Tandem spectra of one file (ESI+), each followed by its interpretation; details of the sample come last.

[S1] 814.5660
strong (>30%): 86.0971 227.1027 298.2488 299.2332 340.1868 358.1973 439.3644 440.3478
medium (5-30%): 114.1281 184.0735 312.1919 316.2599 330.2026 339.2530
Fragments with one fitting formula: 114.1281 C7H16N+, 86.0971 C5H12N+. Formula: undetermined. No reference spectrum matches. Observed at 43.9 min.

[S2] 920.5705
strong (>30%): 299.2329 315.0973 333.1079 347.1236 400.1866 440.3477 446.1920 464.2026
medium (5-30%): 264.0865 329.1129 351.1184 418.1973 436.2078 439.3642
Formula: undetermined. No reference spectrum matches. Observed at 43.9 min.

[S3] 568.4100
strong (>30%): 226.1550 [C11H20N3O2+] 269.2110 [C16H29O3+] 313.2371
medium (5-30%): 89.0603 101.0714 [C4H9N2O+] 133.0860 209.1285 [C11H17N2O2+] 227.1389 [C11H19N2O3+] 244.1656 [C11H22N3O3+] 275.0550 [C14H11O6+] 324.1554 [C15H22N3O5+] 357.2635 401.2899 533.3687
[M+H]+ of C29H53N5O6; probably CCCCCCCCCCCCCC(=O)NC(CC(N)=O)C(=O)NC(CCC(N)=O)C(=O)NC(C=O)CC(C)C or a near isomer. Likely class: Carboxylic acids and derivatives. (p = 0.70). Observed at 44.0 min.
Candidates for C29H53N5O6 [M+H]+, with the chance of each: CCCCCCCCCCCCCC(=O)NC(CC(N)=O)C(=O)NC(CCC(N)=O)C(=O)NC(C=O)CC(C)C (0.70) | not listed (0.30)

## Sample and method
Source: Aspergillus nidulans
Acquired on: Q Exactive
Preparation in this study: Organic solvent extracts of fungal cultures analysed by LC-MS/MS on a Q Exactive.
Strain: FGSC A4
Genotype: rpdA knockdown
Extract: organic solvent extract
Data set: Effect of HDAC inhibition on metabolome of Aspergillus nidulans and discovery of many aspercryptins
Repository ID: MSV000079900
